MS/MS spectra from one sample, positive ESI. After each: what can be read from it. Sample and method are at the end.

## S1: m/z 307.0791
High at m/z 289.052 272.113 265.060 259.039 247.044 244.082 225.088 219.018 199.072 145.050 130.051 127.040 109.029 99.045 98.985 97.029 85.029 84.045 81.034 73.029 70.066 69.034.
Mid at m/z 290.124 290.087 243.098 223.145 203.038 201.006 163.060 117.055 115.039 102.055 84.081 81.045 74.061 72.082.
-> Fragments with one fitting formula: 145.050 C6H9O4+, 130.051 C5H8NO3+, 127.040 C6H7O3+, 117.055 C5H9O3+, 115.039 C5H7O3+, 109.029 C6H5O2+, 102.055 C4H8NO2+, 99.045 C5H7O2+, 97.029 C5H5O2+, 85.029 C4H5O2+, 84.081 C5H10N+, 84.045 C4H6NO+, 81.045 C4H5N2+, 81.034 C5H5O+, 74.061 C3H8NO+, 73.029 C3H5O2+, 72.082 C4H10N+, 69.034 C4H5O+. Possible markers: 84.081 (lysine or pipecolate immonium), 84.045 (glutamate or glutamine fragment). Observed at 3.3 min.

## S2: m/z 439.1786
High at m/z 231.085 [C8H16NaO6+].
Mid at m/z 355.172 307.140 [C13H23O8+] 296.101 291.094 [C8H19O11+] 265.060 247.049 97.029 [C5H5O2+] 85.029 [C4H5O2+] 73.029 [C3H5O2+].
Low at m/z 439.182 [C16H32NaO12+ (precursor)] 332.099 306.139 305.135 289.129 283.072 280.136 277.001 257.134 256.130 256.101 252.142 231.046 227.047 207.051 201.007 156.077 152.057 130.050 127.040 115.040 110.072 81.034 70.066 69.034 57.034.
-> Ion C16H32NaO12+, likely [2M+Na]+ of C8H16O6; structure open. This ion alone may not settle the call. Observed at 3.3 min.

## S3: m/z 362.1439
High at m/z 345.128 345.017 344.175 344.129 326.129 263.089 200.093 [C9H14NO4+] 200.056 [C8H10NO5+] 182.082 [C9H12NO3+] 148.051 134.045 [C4H8NO4+] 127.039 [C6H7O3+] 97.029 [C5H5O2+] 85.029 [C4H5O2+] 81.034 [C5H5O+] 72.082 [C4H10N+] 70.066 [C4H8N+].
Mid at m/z 316.147 283.020 274.140 267.099 265.058 265.009 230.103 [C10H16NO5+] 199.072 194.081 [C10H12NO3+] 153.041 138.055 [C7H8NO2+] 131.090 130.086 [C6H12NO2+] 130.050 [C5H8NO3+] 116.071 [C5H10NO2+] 111.044 [C6H7O2+] 84.045 [C4H6NO+] 73.029 [C3H5O2+] 69.034 [C4H5O+].
-> Tentative composition C15H24NO9+. This ion alone may not settle the call. Observed at 3.3 min.

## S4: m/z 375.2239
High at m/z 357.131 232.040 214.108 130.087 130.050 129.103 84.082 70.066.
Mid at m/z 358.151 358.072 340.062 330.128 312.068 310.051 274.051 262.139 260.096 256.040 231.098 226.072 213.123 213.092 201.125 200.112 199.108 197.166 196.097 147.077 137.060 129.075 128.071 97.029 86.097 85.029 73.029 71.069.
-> Fragments with one fitting formula: 147.077 C5H11N2O3+, 130.087 C6H12NO2+, 130.050 C5H8NO3+, 129.103 C6H13N2O+, 128.071 C6H10NO2+, 97.029 C5H5O2+, 86.097 C5H12N+, 85.029 C4H5O2+, 84.082 C5H10N+, 73.029 C3H5O2+, 70.066 C4H8N+. Possible markers: 84.082 (lysine or pipecolate immonium), 70.066 (proline immonium). Observed at 3.3 min.

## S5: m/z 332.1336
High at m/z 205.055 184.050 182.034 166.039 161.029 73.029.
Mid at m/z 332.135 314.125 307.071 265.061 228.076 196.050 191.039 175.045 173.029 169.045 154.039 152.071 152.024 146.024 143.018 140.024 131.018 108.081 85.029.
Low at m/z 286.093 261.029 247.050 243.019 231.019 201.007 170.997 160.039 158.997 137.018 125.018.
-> Tentative composition C14H22NO8+. This scan alone may not settle the call. Some main peaks are unassigned, so the spectrum may be mixed. Observed at 3.3 min.

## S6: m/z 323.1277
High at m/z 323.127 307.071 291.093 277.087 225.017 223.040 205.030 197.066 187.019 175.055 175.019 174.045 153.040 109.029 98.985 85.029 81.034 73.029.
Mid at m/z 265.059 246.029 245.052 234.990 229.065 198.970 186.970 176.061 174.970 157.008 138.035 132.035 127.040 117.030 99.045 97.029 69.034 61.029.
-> Precursor loses C2H6O to 277.087. Fragments with one fitting formula: 127.040 C6H7O3+, 109.029 C6H5O2+, 99.045 C5H7O2+, 97.029 C5H5O2+, 85.029 C4H5O2+, 81.034 C5H5O+, 73.029 C3H5O2+, 69.034 C4H5O+, 61.029 C2H5O2+. Observed at 3.3 min.

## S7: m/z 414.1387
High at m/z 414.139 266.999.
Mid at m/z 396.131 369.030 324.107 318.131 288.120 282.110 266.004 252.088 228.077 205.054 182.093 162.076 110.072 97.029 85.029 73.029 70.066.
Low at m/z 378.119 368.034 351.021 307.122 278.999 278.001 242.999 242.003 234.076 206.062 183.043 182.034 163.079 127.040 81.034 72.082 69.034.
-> Precursor loses H2O to 396.131, 2 H2O to 378.119. Ranked ion formulas (unconfirmed): C18H23F2N3O4P+ (90% of fragment height). The first would be C18H22F2N3O4P as [M+H]+. Under C18H23F2N3O4P+: fragments: 396.131 C18H21F2N3O3P+, 307.122 C15H20N2O3P+, 288.120 C17H16F2NO+, 266.999 C10H5FN2O4P+, 72.082 C4H10N+, 70.066 C4H8N+, 69.034 C4H5O+. Observed at 3.3 min.

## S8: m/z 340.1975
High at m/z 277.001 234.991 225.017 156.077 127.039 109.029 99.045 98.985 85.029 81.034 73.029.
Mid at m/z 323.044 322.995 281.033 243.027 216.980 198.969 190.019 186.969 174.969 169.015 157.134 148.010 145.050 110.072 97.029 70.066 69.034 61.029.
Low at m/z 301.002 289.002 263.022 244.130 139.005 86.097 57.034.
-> Fragments with one fitting formula: 157.134 C8H17N2O+, 156.077 C6H10N3O2+, 127.039 C6H7O3+, 110.072 C5H8N3+, 109.029 C6H5O2+, 99.045 C5H7O2+, 97.029 C5H5O2+, 85.029 C4H5O2+, 81.034 C5H5O+, 73.029 C3H5O2+, 70.066 C4H8N+, 69.034 C4H5O+, 61.029 C2H5O2+. Observed at 3.3 min.

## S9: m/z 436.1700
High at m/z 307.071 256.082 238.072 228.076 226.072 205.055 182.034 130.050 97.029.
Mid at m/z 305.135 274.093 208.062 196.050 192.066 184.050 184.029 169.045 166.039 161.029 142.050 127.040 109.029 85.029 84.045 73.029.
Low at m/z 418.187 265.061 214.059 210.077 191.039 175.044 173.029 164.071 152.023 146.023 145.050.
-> Fragments with one fitting formula: 142.050 C6H8NO3+, 130.050 C5H8NO3+, 127.040 C6H7O3+, 109.029 C6H5O2+, 97.029 C5H5O2+, 85.029 C4H5O2+, 84.045 C4H6NO+, 73.029 C3H5O2+. Observed at 3.3 min.

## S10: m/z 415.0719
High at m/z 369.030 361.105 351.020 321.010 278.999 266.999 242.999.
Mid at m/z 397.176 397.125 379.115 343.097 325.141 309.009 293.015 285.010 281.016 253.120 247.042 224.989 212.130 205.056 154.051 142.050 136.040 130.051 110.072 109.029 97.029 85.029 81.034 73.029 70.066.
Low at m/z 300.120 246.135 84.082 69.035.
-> Fragments with one fitting formula: 154.051 C7H8NO3+, 142.050 C6H8NO3+, 130.051 C5H8NO3+, 110.072 C5H8N3+, 109.029 C6H5O2+, 97.029 C5H5O2+, 85.029 C4H5O2+, 81.034 C5H5O+. Observed at 3.3 min.

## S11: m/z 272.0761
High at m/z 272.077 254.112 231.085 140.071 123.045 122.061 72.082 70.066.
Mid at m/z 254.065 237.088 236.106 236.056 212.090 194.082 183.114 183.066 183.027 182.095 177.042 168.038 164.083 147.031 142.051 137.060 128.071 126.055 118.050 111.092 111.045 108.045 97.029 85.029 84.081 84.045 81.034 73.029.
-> Fragments with one fitting formula: 142.051 C6H8NO3+, 140.071 C7H10NO2+, 128.071 C6H10NO2+, 126.055 C6H8NO2+, 123.045 C7H7O2+, 122.061 C7H8NO+, 118.050 C4H8NO3+, 111.045 C6H7O2+, 108.045 C6H6NO+, 97.029 C5H5O2+, 85.029 C4H5O2+, 84.081 C5H10N+, 84.045 C4H6NO+, 81.034 C5H5O+, 73.029 C3H5O2+, 72.082 C4H10N+, 70.066 C4H8N+. Possible markers: 70.066 (proline immonium). Observed at 3.3 min.

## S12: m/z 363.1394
High at m/z 345.167 345.128 345.018 344.975 283.019 265.060 [C12H11NO6+•] 265.008 263.104 [C13H15N2O4+] 207.077 173.129 [C8H17N2O2+] 144.102 [C7H14NO2+] 97.029 [C5H5O2+] 89.043 85.029 [C4H5O2+] 81.034 [C5H5O+] 72.082 [C4H10N+] 70.066 [C4H8N+].
Mid at m/z 346.151 327.158 327.118 285.110 [C12H17N2O6+] 273.109 [C11H17N2O6+] 267.097 255.096 243.098 [C10H15N2O5+] 232.120 [C10H18NO5+] 225.089 [C10H13N2O4+] 200.933 170.082 [C8H12NO3+] 165.066 [C8H9N2O2+] 130.051 [C5H8NO3+] 127.040 [C6H7O3+] 110.072 84.045 [C4H6NO+] 73.029 [C3H5O2+] 69.034 [C4H5O+].
-> Ion C14H23N2O9+, likely [M+H]+ of C14H22N2O9; structure open. Likely class: Diazines. This scan alone may not settle the call. Observed at 3.3 min.

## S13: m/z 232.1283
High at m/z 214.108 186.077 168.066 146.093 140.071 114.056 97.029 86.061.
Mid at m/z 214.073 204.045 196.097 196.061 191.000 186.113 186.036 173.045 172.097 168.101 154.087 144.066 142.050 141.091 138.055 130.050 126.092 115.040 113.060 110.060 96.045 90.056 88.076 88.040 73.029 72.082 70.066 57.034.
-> Fragments with one fitting formula: 172.097 C8H14NO3+, 154.087 C8H12NO2+, 146.093 C5H12N3O2+, 144.066 C6H10NO3+, 142.050 C6H8NO3+, 140.071 C7H10NO2+, 130.050 C5H8NO3+, 126.092 C7H12NO+, 115.040 C5H7O3+, 114.056 C5H8NO2+, 113.060 C6H9O2+, 110.060 C6H8NO+, 97.029 C5H5O2+, 96.045 C5H6NO+, 90.056 C3H8NO2+, 88.076 C4H10NO+, 88.040 C3H6NO2+, 86.061 C4H8NO+, 73.029 C3H5O2+, 72.082 C4H10N+, 70.066 C4H8N+, 57.034 C3H5O+. Observed at 3.3 min.

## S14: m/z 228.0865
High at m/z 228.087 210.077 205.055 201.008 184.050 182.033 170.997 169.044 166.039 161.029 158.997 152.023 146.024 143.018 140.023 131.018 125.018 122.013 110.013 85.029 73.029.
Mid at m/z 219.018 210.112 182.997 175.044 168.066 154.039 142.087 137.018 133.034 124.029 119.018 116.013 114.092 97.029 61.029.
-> Ion C10H14NO5+, likely [M+H]+ of C10H13NO5; structure open. Some main peaks are unassigned, so the spectrum may be mixed. Observed at 3.2 min.

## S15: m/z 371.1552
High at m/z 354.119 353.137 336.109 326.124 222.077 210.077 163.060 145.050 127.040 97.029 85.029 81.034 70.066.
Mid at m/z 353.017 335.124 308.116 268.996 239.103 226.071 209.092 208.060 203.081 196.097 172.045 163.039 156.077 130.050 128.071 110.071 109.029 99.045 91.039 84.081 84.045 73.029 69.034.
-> Fragments with one fitting formula: 156.077 C6H10N3O2+, 145.050 C6H9O4+, 130.050 C5H8NO3+, 127.040 C6H7O3+, 110.071 C5H8N3+, 109.029 C6H5O2+, 99.045 C5H7O2+, 97.029 C5H5O2+, 91.039 C3H7O3+, 85.029 C4H5O2+, 84.081 C5H10N+, 84.045 C4H6NO+, 81.034 C5H5O+, 73.029 C3H5O2+, 70.066 C4H8N+, 69.034 C4H5O+. Possible markers: 110.071 (histidine immonium), 84.045 (glutamate or glutamine fragment), 70.066 (proline immonium). Observed at 3.3 min.

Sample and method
Source given for the study: cereal vinegar sediment (food)
Instrument: Q Exactive HF-X
Study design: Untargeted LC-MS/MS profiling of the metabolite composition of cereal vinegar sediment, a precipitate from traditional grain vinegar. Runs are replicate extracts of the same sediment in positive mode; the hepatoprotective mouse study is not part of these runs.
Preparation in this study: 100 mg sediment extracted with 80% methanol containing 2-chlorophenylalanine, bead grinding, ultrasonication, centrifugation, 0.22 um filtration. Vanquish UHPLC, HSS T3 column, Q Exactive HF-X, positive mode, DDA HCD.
Sample: material: cereal vinegar sediment; method: positive mode, HSS T3, Q Exactive HF-X; extract: 80% methanol
Project: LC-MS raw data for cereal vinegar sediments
Tags: cereal vinegar sediment, LC-MS
